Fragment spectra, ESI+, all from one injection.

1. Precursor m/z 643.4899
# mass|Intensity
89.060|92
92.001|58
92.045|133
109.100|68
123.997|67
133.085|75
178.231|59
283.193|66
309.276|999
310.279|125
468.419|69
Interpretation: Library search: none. No confident formula. Low-mass fragments fit 109.100 C8H13+, 89.060 C4H9O2+. RT = 16.0 min

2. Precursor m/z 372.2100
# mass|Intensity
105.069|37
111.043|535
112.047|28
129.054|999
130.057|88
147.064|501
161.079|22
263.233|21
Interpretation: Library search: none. No confident formula. Low-mass fragments fit 129.054 C6H9O3+, 111.043 C6H7O2+. RT = 16.1 min

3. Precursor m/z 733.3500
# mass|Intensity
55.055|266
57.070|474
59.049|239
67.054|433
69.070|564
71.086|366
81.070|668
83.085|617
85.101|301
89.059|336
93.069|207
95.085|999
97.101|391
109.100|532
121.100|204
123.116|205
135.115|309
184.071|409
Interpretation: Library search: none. Ranked ion formulas (unconfirmed): C40H54NaO11+ 0.11. Low-mass fragments fit 135.115 C10H15+, 123.116 C9H15+, 121.100 C9H13+, 109.100 C8H13+, 97.101 C7H13+, 95.085 C7H11+, 93.069 C7H9+, 89.059 C4H9O2+, 85.101 C6H13+, 83.085 C6H11+, 81.070 C6H9+, 71.086 C5H11+, 69.070 C5H9+, 67.054 C5H7+, 59.049 C3H7O+, 57.070 C4H9+. Commonly read as 89.059 (polyethylene glycol unit), though other structures fit. RT = 15.7 min

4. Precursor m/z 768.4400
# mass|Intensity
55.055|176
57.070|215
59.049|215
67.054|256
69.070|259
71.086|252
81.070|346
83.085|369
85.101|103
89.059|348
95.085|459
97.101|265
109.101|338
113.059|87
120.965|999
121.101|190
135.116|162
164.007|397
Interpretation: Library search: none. No confident formula. Low-mass fragments fit 135.116 C10H15+, 121.101 C9H13+, 113.059 C6H9O2+, 109.101 C8H13+, 97.101 C7H13+, 95.085 C7H11+, 89.059 C4H9O2+, 85.101 C6H13+, 83.085 C6H11+, 81.070 C6H9+, 71.086 C5H11+, 69.070 C5H9+, 67.054 C5H7+, 59.049 C3H7O+, 57.070 C4H9+. Commonly read as 89.059 (polyethylene glycol unit), though other structures fit. RT = 16.1 min

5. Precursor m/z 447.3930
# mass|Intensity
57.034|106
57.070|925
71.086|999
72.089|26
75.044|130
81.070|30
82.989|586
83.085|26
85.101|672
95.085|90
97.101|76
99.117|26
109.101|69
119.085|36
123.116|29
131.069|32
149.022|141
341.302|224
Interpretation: Likely formula C26H55O3P ([M+H]+, ion C26H56O3P+). Estimated probability 0.86. RT = 16.0 min.
Peak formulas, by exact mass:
  57.070 C4H9+
  71.086 C5H11+
  82.989 H4O3P+
  85.101 C6H13+
  95.085 C7H11+
  97.101 C7H13+
  109.101 C8H13+
Ranked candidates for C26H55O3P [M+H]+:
  0.30 ditridecyl hydrogen phosphite, CCCCCCCCCCCCCOP(O)OCCCCCCCCCCCCC
  0.07 bis(11-methyldodecyl) hydrogen phosphite, CC(C)CCCCCCCCCCOP(O)OCCCCCCCCCCC(C)C
  0.04 octyl bis(3,5,5-trimethylhexyl) phosphite, CCCCCCCCOP(OCCC(C)CC(C)(C)C)OCCC(C)CC(C)(C)C
  0.04 decyl dioctyl phosphite, CCCCCCCCCCOP(OCCCCCCCC)OCCCCCCCC
  0.03 CC(C)CCCCCCCOP(OCCCCCC(C)C)OCCCCCC(C)C (in silico)
  0.52 something else

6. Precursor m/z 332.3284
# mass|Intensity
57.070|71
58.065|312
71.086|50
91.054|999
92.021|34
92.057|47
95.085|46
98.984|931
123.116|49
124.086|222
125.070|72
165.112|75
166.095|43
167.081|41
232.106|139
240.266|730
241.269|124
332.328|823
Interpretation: Likely Benzyl-dimethyl-tetradecylammonium, CCCCCCCCCCCCCC[N+](C)(C)Cc1ccccc1 or a close isomer (C23H42N, [M]+). Likely class: Benzene and substituted derivatives. A better scan would help confirm this. Estimated probability 0.86. RT = 15.7 min.
Peak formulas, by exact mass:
  57.070 C4H9+
  58.065 C3H8N+
  71.086 C5H11+
  91.054 C7H7+
  95.085 C7H11+
  123.116 C9H15+
  240.266 C16H34N+ (loss of C7H8)
  332.328 precursor
Ranked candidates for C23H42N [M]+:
  0.86 Benzyl-dimethyl-tetradecylammonium, CCCCCCCCCCCCCC[N+](C)(C)Cc1ccccc1
  0.14 something else

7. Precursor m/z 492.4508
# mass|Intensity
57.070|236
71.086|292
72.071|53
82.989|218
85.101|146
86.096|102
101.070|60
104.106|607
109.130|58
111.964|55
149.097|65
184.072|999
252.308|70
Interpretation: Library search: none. No confident formula. Low-mass fragments fit 104.106 C5H14NO+, 101.070 C4H9N2O+, 86.096 C5H12N+, 85.101 C6H13+, 71.086 C5H11+. Commonly read as 104.106 (choline), though other structures fit. RT = 15.9 min

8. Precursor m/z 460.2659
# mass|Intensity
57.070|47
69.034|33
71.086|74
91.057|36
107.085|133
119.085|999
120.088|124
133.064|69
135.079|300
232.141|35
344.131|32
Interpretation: Likely formula C26H34O6 ([M+NH4]+, ion C26H38NO6+). A better scan would help confirm this. Estimated probability 0.76. RT = 15.9 min.
Peak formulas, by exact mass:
  57.070 C4H9+
  71.086 C5H11+
  107.085 C8H11+
  119.085 C9H11+
  133.064 C9H9O+
  135.079 C9H11O+

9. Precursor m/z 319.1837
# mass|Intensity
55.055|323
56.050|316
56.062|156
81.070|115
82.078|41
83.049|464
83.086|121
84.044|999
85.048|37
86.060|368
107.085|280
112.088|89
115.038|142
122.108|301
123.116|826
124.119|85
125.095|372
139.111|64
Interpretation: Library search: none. Ranked ion formulas (unconfirmed): C14H27N2O6+ 0.36. Low-mass fragments fit 139.111 C9H15O+, 125.095 C8H13O+, 123.116 C9H15+, 115.038 C5H7O3+, 107.085 C8H11+, 86.060 C4H8NO+, 84.044 C4H6NO+, 83.086 C6H11+, 83.049 C5H7O+, 81.070 C6H9+. Commonly read as 84.044 (glutamate or glutamine fragment), though other structures fit. RT = 15.7 min

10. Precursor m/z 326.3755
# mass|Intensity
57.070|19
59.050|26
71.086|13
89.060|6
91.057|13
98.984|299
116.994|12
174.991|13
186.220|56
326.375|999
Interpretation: Best ion formula, uncertain: C22H48N+. RT = 16.1 min

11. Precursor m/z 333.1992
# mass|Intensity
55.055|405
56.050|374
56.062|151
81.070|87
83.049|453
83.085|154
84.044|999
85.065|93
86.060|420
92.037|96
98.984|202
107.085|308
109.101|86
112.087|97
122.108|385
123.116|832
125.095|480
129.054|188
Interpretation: Best ion formula, uncertain: C15H29N2O6+. Another ion of the same compound would help confirm this. Estimated probability 0.78. RT = 16.3 min.
Peak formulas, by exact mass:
  55.055 C4H7+
  56.050 C3H6N+
  81.070 C6H9+
  83.049 C5H7O+
  83.085 C6H11+
  84.044 C4H6NO+
  85.065 C5H9O+
  86.060 C4H8NO+
  107.085 C8H11+
  109.101 C8H13+
  123.116 C9H15+
  125.095 C8H13O+
  129.054 C6H9O3+

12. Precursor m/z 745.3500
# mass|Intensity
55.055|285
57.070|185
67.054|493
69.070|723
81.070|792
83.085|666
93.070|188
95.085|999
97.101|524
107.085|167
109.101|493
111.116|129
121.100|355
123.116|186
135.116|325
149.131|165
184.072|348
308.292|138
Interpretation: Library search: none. Ranked ion formulas (unconfirmed): C41H54NaO11+ 0.11. Low-mass fragments fit 149.131 C11H17+, 135.116 C10H15+, 123.116 C9H15+, 121.100 C9H13+, 111.116 C8H15+, 109.101 C8H13+, 107.085 C8H11+, 97.101 C7H13+, 95.085 C7H11+, 93.070 C7H9+, 83.085 C6H11+, 81.070 C6H9+, 69.070 C5H9+, 67.054 C5H7+, 57.070 C4H9+. RT = 15.8 min

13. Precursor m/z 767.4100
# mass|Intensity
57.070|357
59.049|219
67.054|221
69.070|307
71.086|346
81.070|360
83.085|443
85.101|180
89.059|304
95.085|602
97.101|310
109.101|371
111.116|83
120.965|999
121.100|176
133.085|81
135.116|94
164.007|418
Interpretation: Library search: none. No confident formula. Low-mass fragments fit 135.116 C10H15+, 133.085 C6H13O3+, 121.100 C9H13+, 111.116 C8H15+, 109.101 C8H13+, 97.101 C7H13+, 95.085 C7H11+, 89.059 C4H9O2+, 85.101 C6H13+, 83.085 C6H11+, 81.070 C6H9+, 71.086 C5H11+, 69.070 C5H9+, 67.054 C5H7+, 59.049 C3H7O+, 57.070 C4H9+. Commonly read as 89.059 (polyethylene glycol unit), though other structures fit. RT = 16.1 min

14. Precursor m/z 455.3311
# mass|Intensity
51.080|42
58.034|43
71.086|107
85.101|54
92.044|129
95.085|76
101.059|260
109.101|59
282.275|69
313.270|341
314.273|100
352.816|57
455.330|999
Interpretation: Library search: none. No confident formula. Low-mass fragments fit 109.101 C8H13+, 101.059 C5H9O2+, 95.085 C7H11+, 85.101 C6H13+, 71.086 C5H11+. RT = 16.0 min

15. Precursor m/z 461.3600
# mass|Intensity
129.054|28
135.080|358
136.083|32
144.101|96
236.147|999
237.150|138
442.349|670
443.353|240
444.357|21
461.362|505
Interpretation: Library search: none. No confident formula. Low-mass fragments fit 144.101 C7H14NO2+, 135.080 C9H11O+. RT = 16.3 min

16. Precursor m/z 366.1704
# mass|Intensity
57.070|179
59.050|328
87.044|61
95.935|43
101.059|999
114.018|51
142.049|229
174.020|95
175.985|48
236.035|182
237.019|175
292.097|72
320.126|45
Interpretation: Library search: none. No confident formula. Low-mass fragments fit 142.049 C6H8NO3+, 114.018 C4H4NO3+, 101.059 C5H9O2+, 87.044 C4H7O2+, 57.070 C4H9+. RT = 15.9 min

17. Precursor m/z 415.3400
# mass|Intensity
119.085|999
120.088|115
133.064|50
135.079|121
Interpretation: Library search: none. Ranked ion formulas (unconfirmed): C25H43N4O+ 0.37; C24H47O5+ 0.26. Low-mass fragments fit 119.085 C9H11+. RT = 15.9 min

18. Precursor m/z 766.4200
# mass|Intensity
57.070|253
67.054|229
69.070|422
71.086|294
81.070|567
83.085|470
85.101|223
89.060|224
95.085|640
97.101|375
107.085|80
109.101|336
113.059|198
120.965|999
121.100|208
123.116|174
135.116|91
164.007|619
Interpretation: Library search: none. No confident formula. Low-mass fragments fit 135.116 C10H15+, 123.116 C9H15+, 121.100 C9H13+, 113.059 C6H9O2+, 109.101 C8H13+, 107.085 C8H11+, 97.101 C7H13+, 95.085 C7H11+, 89.060 C4H9O2+, 85.101 C6H13+, 83.085 C6H11+, 81.070 C6H9+, 71.086 C5H11+, 69.070 C5H9+, 67.054 C5H7+, 57.070 C4H9+. Commonly read as 89.060 (polyethylene glycol unit), though other structures fit. RT = 15.9 min

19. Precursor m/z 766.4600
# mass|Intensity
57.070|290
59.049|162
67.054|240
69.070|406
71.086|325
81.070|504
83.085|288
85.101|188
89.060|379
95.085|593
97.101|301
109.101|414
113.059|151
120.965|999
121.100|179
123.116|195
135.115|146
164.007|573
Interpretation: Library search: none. No confident formula. Low-mass fragments fit 135.115 C10H15+, 123.116 C9H15+, 121.100 C9H13+, 113.059 C6H9O2+, 109.101 C8H13+, 97.101 C7H13+, 95.085 C7H11+, 89.060 C4H9O2+, 85.101 C6H13+, 83.085 C6H11+, 81.070 C6H9+, 71.086 C5H11+, 69.070 C5H9+, 67.054 C5H7+, 59.049 C3H7O+, 57.070 C4H9+. Commonly read as 89.060 (polyethylene glycol unit), though other structures fit. RT = 16.0 min

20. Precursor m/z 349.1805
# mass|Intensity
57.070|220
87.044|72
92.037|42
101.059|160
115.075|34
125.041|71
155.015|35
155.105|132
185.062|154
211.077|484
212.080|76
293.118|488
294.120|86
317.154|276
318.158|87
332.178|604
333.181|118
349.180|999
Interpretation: Best ion formula, uncertain: C20H29O3S+. Estimated probability 0.58. RT = 16.4 min.
Peak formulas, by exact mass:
  57.070 C4H9+
  87.044 C4H7O2+
  101.059 C5H9O2+
  115.075 C6H11O2+
  125.041 C7H9S+
  155.015 C7H7O2S+
  155.105 C9H15O2+
  185.062 C9H13O2S+
  211.077 C11H15O2S+
  293.118 C16H21O3S+ (loss of C4H8)
  317.154 C19H25O2S+ (loss of CH4O)
  332.178 C20H28O2S+•
  349.180 precursor

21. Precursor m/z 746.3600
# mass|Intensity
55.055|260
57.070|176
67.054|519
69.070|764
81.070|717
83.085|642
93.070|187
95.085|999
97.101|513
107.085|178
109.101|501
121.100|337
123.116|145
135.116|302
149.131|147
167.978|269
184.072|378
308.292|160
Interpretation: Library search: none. Ranked ion formulas (unconfirmed): C28H60NO21+ 0.28. Low-mass fragments fit 149.131 C11H17+, 135.116 C10H15+, 123.116 C9H15+, 121.100 C9H13+, 109.101 C8H13+, 107.085 C8H11+, 97.101 C7H13+, 95.085 C7H11+, 93.070 C7H9+, 83.085 C6H11+, 81.070 C6H9+, 69.070 C5H9+, 67.054 C5H7+, 55.055 C4H7+. RT = 15.9 min

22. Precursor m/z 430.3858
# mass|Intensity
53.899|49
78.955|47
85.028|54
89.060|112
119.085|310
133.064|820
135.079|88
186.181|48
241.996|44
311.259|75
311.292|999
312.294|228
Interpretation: Best ion formula, uncertain: C25H52NO4+. Estimated probability 0.58. RT = 16.4 min.
Peak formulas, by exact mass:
  85.028 C4H5O2+
  119.085 C9H11+
  133.064 C9H9O+
  135.079 C9H11O+
  311.292 C20H39O2+

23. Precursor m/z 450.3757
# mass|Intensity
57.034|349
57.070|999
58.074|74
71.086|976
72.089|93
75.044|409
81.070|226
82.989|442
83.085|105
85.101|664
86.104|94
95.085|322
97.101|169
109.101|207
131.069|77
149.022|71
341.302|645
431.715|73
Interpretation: Likely formula C24H48O6 ([M+NH4]+, ion C24H52NO6+). Likely class: Glycerolipids. Estimated probability 0.83. RT = 16.1 min.
Peak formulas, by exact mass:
  57.034 C3H5O+
  57.070 C4H9+
  71.086 C5H11+
  75.044 C3H7O2+
  81.070 C6H9+
  83.085 C6H11+
  85.101 C6H13+
  95.085 C7H11+
  97.101 C7H13+
  109.101 C8H13+
  131.069 C6H11O3+
  341.302 C21H41O3+
Ranked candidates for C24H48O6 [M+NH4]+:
  0.38 3-(2,3-Dihydroxypropoxy)-2-hydroxypropyl stearate, CCCCCCCCCCCCCCCCCC(=O)OCC(O)COCC(O)CO
  0.05 CC(C)CCCCCCCCCCCCCCC(=O)OCC(O)COCC(O)CO
  0.57 something else

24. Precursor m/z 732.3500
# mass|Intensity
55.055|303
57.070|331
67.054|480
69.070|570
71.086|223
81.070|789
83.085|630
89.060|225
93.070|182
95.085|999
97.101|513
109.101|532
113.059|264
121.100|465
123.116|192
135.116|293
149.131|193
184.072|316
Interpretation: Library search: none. Ranked ion formulas (unconfirmed): C31H59NO16P+ 0.16. Low-mass fragments fit 149.131 C11H17+, 135.116 C10H15+, 123.116 C9H15+, 121.100 C9H13+, 109.101 C8H13+, 97.101 C7H13+, 95.085 C7H11+, 93.070 C7H9+, 89.060 C4H9O2+, 83.085 C6H11+, 81.070 C6H9+, 71.086 C5H11+, 69.070 C5H9+, 67.054 C5H7+, 57.070 C4H9+. Commonly read as 89.060 (polyethylene glycol unit), though other structures fit. RT = 15.6 min

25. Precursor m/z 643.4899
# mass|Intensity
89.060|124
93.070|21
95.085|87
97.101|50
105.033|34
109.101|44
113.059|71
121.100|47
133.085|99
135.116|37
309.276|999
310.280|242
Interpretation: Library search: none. No confident formula. Low-mass fragments fit 133.085 C6H13O3+, 113.059 C6H9O2+, 97.101 C7H13+, 95.085 C7H11+, 89.060 C4H9O2+. RT = 15.6 min

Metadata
Species: Theonella swinhoei
Acquired on: Q Exactive
This injection: strain: yellow chemotype
Title: Theonella swinhoei (yellow chemotype) and Entotheonella enriched cell fractions
